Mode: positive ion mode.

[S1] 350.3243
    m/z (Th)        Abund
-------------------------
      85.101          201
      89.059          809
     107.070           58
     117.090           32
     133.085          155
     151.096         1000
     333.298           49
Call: Peaks explained: 333.298 C19H41O4+, 151.096 C6H15O4+, 107.070 C4H11O3+, 85.101 C6H13+. Tentatively 2-[2-(2-tridecoxyethoxy)ethoxy]ethanol, CCCCCCCCCCCCCOCCOCCOCCO or a related isomer (C19H40O4, [M+NH4]+). Class: Organooxygen compounds. (p = 0.56). Eluted at 656 s.
Possible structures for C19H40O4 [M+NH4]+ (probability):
2-[2-(2-tridecoxyethoxy)ethoxy]ethanol, CCCCCCCCCCCCCOCCOCCOCCO: 0.56
2-[2-[2-(11-methyldodecoxy)ethoxy]ethoxy]ethanol, CC(C)CCCCCCCCCCOCCOCCOCCO: 0.07
none of these: 0.37

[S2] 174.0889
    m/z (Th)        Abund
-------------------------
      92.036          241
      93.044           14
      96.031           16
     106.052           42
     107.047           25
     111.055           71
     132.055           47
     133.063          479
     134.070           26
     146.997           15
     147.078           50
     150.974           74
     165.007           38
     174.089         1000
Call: Precursor loses HCN to 147.078. Low-mass fragments fit 134.070 C7H8N3+, 132.055 C7H6N3+. Formula: undetermined. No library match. Eluted at 705 s.

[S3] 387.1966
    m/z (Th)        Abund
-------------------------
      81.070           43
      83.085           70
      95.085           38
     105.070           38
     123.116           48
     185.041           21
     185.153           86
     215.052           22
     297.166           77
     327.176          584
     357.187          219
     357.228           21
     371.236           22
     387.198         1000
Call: Precursor loses CH2O to 357.187, C2H4O2 to 327.176. Main product ions: 357.187 C16H30NaO7+, 327.176 C15H28NaO6+, 185.153 C11H21O2+. Ion formula probably C17H32NaO8+. (p = 0.70). Eluted at 705 s.

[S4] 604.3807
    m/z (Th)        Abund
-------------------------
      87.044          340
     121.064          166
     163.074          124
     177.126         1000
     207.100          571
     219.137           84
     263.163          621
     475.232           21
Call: Assigned ions: 263.163 C16H23O3+, 207.100 C12H15O3+, 177.126 C12H17O+. Likely Cc1cc(CCC(=O)OCCOCCOCCOC(=O)CCc2cc(C)c(O)c(C(C)(C)C)c2)cc(C(C)(C)C)c1O (C34H50O8, [M+NH4]+). Class: Benzene and substituted derivatives. (p = 0.85). Eluted at 711 s.
Possible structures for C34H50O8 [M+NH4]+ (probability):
Cc1cc(CCC(=O)OCCOCCOCCOC(=O)CCc2cc(C)c(O)c(C(C)(C)C)c2)cc(C(C)(C)C)c1O: 0.85
none of these: 0.15

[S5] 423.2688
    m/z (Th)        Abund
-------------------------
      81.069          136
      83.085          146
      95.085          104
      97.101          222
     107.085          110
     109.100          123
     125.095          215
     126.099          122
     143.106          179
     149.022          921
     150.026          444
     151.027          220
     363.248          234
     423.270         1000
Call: Precursor loses C2H4O2 to 363.248. Ion C22H40NaO6+, likely [M+Na]+ of C22H40O6; structure open. This scan alone may not settle the call. (p = 0.90). Eluted at 640 s.

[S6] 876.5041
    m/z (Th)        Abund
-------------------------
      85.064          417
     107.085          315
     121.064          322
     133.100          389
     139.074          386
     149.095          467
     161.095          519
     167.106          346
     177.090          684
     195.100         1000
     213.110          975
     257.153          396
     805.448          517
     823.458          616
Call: Assigned ions: 823.458 C47H67O12+, 213.110 C11H17O4+, 195.100 C11H15O3+, 177.090 C11H13O2+. Tentatively CC1=CC(C)CC2(C)CCC(O2)C23CCC(C)(CC(O2)C2OC(C)(CC2=O)C2OC4(CCCC(O4)C(C)C(=O)OC4CC(C5(O)OCCC(C)C5O)OC4C=C1)CCC2O)O3 or a related isomer (C47H70O14, [M+NH4]+). (p = 0.51). Eluted at 650 s.

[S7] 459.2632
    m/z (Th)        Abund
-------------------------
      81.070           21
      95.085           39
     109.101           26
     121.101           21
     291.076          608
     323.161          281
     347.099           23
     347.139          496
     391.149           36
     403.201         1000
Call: Precursor loses C4H8 to 403.201. Fragment formulas: 403.201 C23H32O4P+, 347.139 C19H24O4P+, 291.076 C15H16O4P+. Ion formula probably C27H40O4P+. (p = 0.54). Eluted at 692 s.

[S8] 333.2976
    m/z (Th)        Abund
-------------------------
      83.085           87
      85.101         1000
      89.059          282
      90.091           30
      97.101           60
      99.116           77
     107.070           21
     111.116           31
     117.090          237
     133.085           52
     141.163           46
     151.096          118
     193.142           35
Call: Fragment formulas: 117.090 C6H13O2+, 85.101 C6H13+. Tentatively 2-[2-(2-tridecoxyethoxy)ethoxy]ethanol, CCCCCCCCCCCCCOCCOCCOCCO or a related isomer (C19H40O4, [M+H]+). Class: Organooxygen compounds. (p = 0.51). Eluted at 659 s.
Possible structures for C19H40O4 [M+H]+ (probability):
1-[1-(1-decoxypropan-2-yloxy)propan-2-yloxy]propan-2-ol, CCCCCCCCCCOCC(C)OCC(C)OCC(C)O: 0.26
2-[2-(2-tridecoxyethoxy)ethoxy]ethanol, CCCCCCCCCCCCCOCCOCCOCCO: 0.11
CC(CO)OCC(C)OCC(C)OC(C)(C)C(C)CC(C)(C)C: 0.03
none of these: 0.60

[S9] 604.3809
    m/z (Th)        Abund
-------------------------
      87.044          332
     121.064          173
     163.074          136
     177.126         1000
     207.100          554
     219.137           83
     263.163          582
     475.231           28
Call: Main product ions: 263.163 C16H23O3+, 207.100 C12H15O3+, 177.126 C12H17O+, 163.074 C10H11O2+, 121.064 C8H9O+, 87.044 C4H7O2+. Likely Cc1cc(CCC(=O)OCCOCCOCCOC(=O)CCc2cc(C)c(O)c(C(C)(C)C)c2)cc(C(C)(C)C)c1O (C34H50O8, [M+NH4]+). Class: Benzene and substituted derivatives. (p = 0.85). Eluted at 699 s.
Possible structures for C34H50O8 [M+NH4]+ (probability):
Cc1cc(CCC(=O)OCCOCCOCCOC(=O)CCc2cc(C)c(O)c(C(C)(C)C)c2)cc(C(C)(C)C)c1O: 0.85
none of these: 0.15

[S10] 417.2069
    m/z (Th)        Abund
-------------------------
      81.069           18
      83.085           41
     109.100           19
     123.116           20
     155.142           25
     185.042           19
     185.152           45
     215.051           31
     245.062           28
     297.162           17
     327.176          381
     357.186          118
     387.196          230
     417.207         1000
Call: Precursor loses CH2O to 387.196, C2H4O2 to 357.186. Ranked ion formulas (unconfirmed): C24H33O4S+, score 0.87. Assuming C24H33O4S+: peaks explained: 387.196 C23H31O3S+, 357.186 C22H29O2S+, 327.176 C21H27OS+, 215.051 C13H11OS+, 185.152 C11H21O2+, 83.085 C6H11+. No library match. Eluted at 706 s.

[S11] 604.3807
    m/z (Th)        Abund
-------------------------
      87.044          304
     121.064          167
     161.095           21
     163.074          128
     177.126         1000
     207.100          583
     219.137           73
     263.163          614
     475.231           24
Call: Fragment formulas: 263.163 C16H23O3+, 207.100 C12H15O3+, 177.126 C12H17O+. Likely Cc1cc(CCC(=O)OCCOCCOCCOC(=O)CCc2cc(C)c(O)c(C(C)(C)C)c2)cc(C(C)(C)C)c1O (C34H50O8, [M+NH4]+). Class: Benzene and substituted derivatives. (p = 0.85). Eluted at 674 s.
Possible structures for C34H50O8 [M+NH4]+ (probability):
Cc1cc(CCC(=O)OCCOCCOCCOC(=O)CCc2cc(C)c(O)c(C(C)(C)C)c2)cc(C(C)(C)C)c1O: 0.85
none of these: 0.15

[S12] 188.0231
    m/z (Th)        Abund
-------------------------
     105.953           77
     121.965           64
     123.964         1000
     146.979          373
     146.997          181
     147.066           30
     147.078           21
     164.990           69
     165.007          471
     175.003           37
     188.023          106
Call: Probably not a sample metabolite as such: iron adduct ion, FeC5H12N2O2+. (p = 0.81). Eluted at 707 s.

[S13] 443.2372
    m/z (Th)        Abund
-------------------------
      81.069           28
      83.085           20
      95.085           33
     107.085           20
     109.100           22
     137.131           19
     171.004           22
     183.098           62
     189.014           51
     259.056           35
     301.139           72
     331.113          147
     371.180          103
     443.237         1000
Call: Ion C24H36NaO6+, likely [M+Na]+ of C24H36O6; structure open. This scan alone may not settle the call. (p = 0.92). Eluted at 648 s.

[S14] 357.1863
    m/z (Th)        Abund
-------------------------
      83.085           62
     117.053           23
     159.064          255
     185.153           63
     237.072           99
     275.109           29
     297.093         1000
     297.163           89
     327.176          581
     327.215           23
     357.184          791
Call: Precursor loses CH2O to 327.176. Low-mass fragments fit 159.064 C7H11O4+, 83.085 C6H11+. Formula: undetermined. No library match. Eluted at 707 s.

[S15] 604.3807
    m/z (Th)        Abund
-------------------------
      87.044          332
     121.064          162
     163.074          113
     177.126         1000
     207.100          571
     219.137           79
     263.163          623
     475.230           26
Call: Peaks explained: 263.163 C16H23O3+, 207.100 C12H15O3+, 177.126 C12H17O+. Likely Cc1cc(CCC(=O)OCCOCCOCCOC(=O)CCc2cc(C)c(O)c(C(C)(C)C)c2)cc(C(C)(C)C)c1O (C34H50O8, [M+NH4]+). Class: Benzene and substituted derivatives. (p = 0.85). Eluted at 681 s.
Possible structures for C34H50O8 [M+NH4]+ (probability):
Cc1cc(CCC(=O)OCCOCCOCCOC(=O)CCc2cc(C)c(O)c(C(C)(C)C)c2)cc(C(C)(C)C)c1O: 0.85
none of these: 0.15

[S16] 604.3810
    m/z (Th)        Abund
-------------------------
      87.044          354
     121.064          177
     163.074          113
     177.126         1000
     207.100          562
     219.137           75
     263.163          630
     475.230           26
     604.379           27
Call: Fragment formulas: 263.163 C16H23O3+, 207.100 C12H15O3+, 177.126 C12H17O+, 87.044 C4H7O2+. Likely Cc1cc(CCC(=O)OCCOCCOCCOC(=O)CCc2cc(C)c(O)c(C(C)(C)C)c2)cc(C(C)(C)C)c1O (C34H50O8, [M+NH4]+). Class: Benzene and substituted derivatives. (p = 0.85). Eluted at 705 s.
Possible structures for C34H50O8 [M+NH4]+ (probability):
Cc1cc(CCC(=O)OCCOCCOCCOC(=O)CCc2cc(C)c(O)c(C(C)(C)C)c2)cc(C(C)(C)C)c1O: 0.85
none of these: 0.15

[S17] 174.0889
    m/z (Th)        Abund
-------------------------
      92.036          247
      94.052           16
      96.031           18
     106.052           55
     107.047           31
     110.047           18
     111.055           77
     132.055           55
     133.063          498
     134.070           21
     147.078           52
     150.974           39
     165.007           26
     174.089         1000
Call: Precursor loses HCN to 147.078. Low-mass fragments fit 132.055 C7H6N3+. Formula: undetermined. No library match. Eluted at 681 s.

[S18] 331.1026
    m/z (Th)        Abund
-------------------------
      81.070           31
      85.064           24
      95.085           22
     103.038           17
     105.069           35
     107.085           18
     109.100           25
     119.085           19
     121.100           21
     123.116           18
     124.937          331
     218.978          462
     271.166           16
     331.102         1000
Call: Low-mass fragments fit 109.100 C8H13+, 105.069 C8H9+, 85.064 C5H9O+, 81.070 C6H9+. Formula: undetermined. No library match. Eluted at 691 s.

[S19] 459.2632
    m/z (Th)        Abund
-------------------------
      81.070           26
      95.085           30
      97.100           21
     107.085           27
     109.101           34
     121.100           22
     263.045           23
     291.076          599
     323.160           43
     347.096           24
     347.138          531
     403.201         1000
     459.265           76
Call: Precursor loses C4H8 to 403.201. Peaks explained: 403.201 C23H32O4P+, 347.138 C19H24O4P+, 291.076 C15H16O4P+. Ion formula probably C27H40O4P+. (p = 0.54). Eluted at 681 s.

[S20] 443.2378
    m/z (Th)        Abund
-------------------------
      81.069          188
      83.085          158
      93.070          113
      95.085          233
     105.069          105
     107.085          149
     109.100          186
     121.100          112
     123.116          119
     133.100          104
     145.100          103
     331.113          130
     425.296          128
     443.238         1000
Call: Fragments: 331.113 C16H20NaO6+, 109.100 C8H13+, 107.085 C8H11+, 95.085 C7H11+, 83.085 C6H11+, 81.069 C6H9+. Ion formula probably C24H36NaO6+. (p = 0.84). Eluted at 662 s.

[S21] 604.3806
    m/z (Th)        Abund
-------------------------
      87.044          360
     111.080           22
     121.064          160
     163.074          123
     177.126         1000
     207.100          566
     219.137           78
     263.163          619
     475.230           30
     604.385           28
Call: Fragment formulas: 263.163 C16H23O3+, 177.126 C12H17O+. Likely Cc1cc(CCC(=O)OCCOCCOCCOC(=O)CCc2cc(C)c(O)c(C(C)(C)C)c2)cc(C(C)(C)C)c1O (C34H50O8, [M+NH4]+). Class: Benzene and substituted derivatives. (p = 0.85). Eluted at 687 s.
Possible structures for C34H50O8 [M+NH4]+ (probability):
Cc1cc(CCC(=O)OCCOCCOCCOC(=O)CCc2cc(C)c(O)c(C(C)(C)C)c2)cc(C(C)(C)C)c1O: 0.85
none of these: 0.15

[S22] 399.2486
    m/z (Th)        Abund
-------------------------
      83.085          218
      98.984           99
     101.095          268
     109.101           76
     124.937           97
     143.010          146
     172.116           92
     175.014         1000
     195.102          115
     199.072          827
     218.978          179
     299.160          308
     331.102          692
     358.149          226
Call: Main product ions: 199.072 C6H16O5P+, 175.014 C6H8O4P+. Likely Tri(butoxyethyl)phosphate, CCCCOCCOP(=O)(OCCOCCCC)OCCOCCCC (C18H39O7P, [M+H]+). Class: Organic phosphoric acids and derivatives. (p = 0.70). Eluted at 689 s.
Possible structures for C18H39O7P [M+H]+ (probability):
Tri(butoxyethyl)phosphate, CCCCOCCOP(=O)(OCCOCCCC)OCCOCCCC: 0.70
tris[2-(2-methylpropoxy)ethyl] phosphate, CC(C)COCCOP(=O)(OCCOCC(C)C)OCCOCC(C)C: 0.06
tris[1-(2-methylpropoxy)ethyl] phosphate, CC(C)COC(C)OP(=O)(OC(C)OCC(C)C)OC(C)OCC(C)C: 0.03
none of these: 0.21

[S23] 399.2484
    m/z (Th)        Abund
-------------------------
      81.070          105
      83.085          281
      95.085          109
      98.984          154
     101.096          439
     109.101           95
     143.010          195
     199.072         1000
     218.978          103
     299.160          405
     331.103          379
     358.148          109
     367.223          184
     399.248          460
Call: Precursor loses CH4O to 367.223. Main product ions: 367.223 C17H36O6P+, 299.160 C12H28O6P+, 199.072 C6H16O5P+, 143.010 C2H8O5P+, 101.096 C6H13O+, 83.085 C6H11+. Likely Tri(butoxyethyl)phosphate, CCCCOCCOP(=O)(OCCOCCCC)OCCOCCCC (C18H39O7P, [M+H]+). Class: Organic phosphoric acids and derivatives. (p = 0.71). Eluted at 680 s.
Possible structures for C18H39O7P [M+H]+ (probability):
Tri(butoxyethyl)phosphate, CCCCOCCOP(=O)(OCCOCCCC)OCCOCCCC: 0.71
tris[2-(2-methylpropoxy)ethyl] phosphate, CC(C)COCCOP(=O)(OCCOCC(C)C)OCCOCC(C)C: 0.05
tris(2-butan-2-yloxyethyl) phosphate, CCC(C)OCCOP(=O)(OCCOC(C)CC)OCCOC(C)CC: 0.04
none of these: 0.20

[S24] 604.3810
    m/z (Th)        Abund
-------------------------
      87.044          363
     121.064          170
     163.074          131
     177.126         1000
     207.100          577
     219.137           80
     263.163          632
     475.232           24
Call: Main product ions: 263.163 C16H23O3+, 207.100 C12H15O3+, 177.126 C12H17O+, 163.074 C10H11O2+, 121.064 C8H9O+, 87.044 C4H7O2+. Likely Cc1cc(CCC(=O)OCCOCCOCCOC(=O)CCc2cc(C)c(O)c(C(C)(C)C)c2)cc(C(C)(C)C)c1O (C34H50O8, [M+NH4]+). Class: Benzene and substituted derivatives. (p = 0.85). Eluted at 693 s.
Possible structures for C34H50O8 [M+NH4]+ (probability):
Cc1cc(CCC(=O)OCCOCCOCCOC(=O)CCc2cc(C)c(O)c(C(C)(C)C)c2)cc(C(C)(C)C)c1O: 0.85
none of these: 0.15

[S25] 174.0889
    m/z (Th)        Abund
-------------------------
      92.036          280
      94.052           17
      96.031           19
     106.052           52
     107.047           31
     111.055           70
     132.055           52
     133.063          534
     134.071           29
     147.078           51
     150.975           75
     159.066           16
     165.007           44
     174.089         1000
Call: Low-mass fragments fit 134.071 C7H8N3+, 132.055 C7H6N3+. Formula: undetermined. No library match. Eluted at 699 s.

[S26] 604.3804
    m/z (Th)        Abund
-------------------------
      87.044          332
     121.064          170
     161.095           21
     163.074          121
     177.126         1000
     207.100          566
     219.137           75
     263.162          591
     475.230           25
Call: Fragments: 263.162 C16H23O3+, 207.100 C12H15O3+, 177.126 C12H17O+. Likely Cc1cc(CCC(=O)OCCOCCOCCOC(=O)CCc2cc(C)c(O)c(C(C)(C)C)c2)cc(C(C)(C)C)c1O (C34H50O8, [M+NH4]+). Class: Benzene and substituted derivatives. (p = 0.85). Eluted at 654 s.
Possible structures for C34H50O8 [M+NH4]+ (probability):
Cc1cc(CCC(=O)OCCOCCOCCOC(=O)CCc2cc(C)c(O)c(C(C)(C)C)c2)cc(C(C)(C)C)c1O: 0.85
none of these: 0.15

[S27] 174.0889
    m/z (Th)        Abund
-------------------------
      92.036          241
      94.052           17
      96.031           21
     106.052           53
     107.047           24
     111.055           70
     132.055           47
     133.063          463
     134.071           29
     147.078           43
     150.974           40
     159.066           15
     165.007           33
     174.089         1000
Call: Low-mass fragments fit 134.071 C7H8N3+, 132.055 C7H6N3+. Formula: undetermined. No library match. Eluted at 688 s.

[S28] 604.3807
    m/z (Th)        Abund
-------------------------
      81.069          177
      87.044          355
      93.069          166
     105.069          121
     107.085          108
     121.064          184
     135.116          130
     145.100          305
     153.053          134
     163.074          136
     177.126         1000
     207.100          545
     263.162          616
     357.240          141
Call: Peaks explained: 263.162 C16H23O3+, 207.100 C12H15O3+, 177.126 C12H17O+, 87.044 C4H7O2+. [M+NH4]+ of C34H50O8; probably Cc1cc(CCC(=O)OCCOCCOCCOC(=O)CCc2cc(C)c(O)c(C(C)(C)C)c2)cc(C(C)(C)C)c1O or a near isomer. Class: Benzene and substituted derivatives. (p = 0.84). Eluted at 662 s.
Possible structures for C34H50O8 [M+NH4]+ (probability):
Cc1cc(CCC(=O)OCCOCCOCCOC(=O)CCc2cc(C)c(O)c(C(C)(C)C)c2)cc(C(C)(C)C)c1O: 0.45
CCCCc1cc(CCC(=O)OCCOCCOCCOC(=O)CCc2cc(C)c(O)c(CCCC)c2)cc(C)c1O: 0.05
none of these: 0.50

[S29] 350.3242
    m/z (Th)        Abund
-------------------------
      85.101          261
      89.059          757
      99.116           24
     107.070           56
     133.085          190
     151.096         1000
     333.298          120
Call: Precursor loses NH3 to 333.298. Peaks explained: 333.298 C19H41O4+, 151.096 C6H15O4+, 85.101 C6H13+. Tentatively 2-[2-(2-tridecoxyethoxy)ethoxy]ethanol, CCCCCCCCCCCCCOCCOCCOCCO or a related isomer (C19H40O4, [M+NH4]+). Class: Organooxygen compounds. (p = 0.57). Eluted at 650 s.
Possible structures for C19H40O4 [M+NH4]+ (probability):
2-[2-(2-tridecoxyethoxy)ethoxy]ethanol, CCCCCCCCCCCCCOCCOCCOCCO: 0.57
none of these: 0.43

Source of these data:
Source given for the study: environmental samples
MS platform: Q Exactive
Run details: setting: BEAST 2018 mesocosm experiment; material: sea spray aerosol; bloom: 2; time: time point A
Dataset: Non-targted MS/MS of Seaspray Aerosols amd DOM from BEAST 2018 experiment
Keywords: DOM, Seaspray, Aerosol
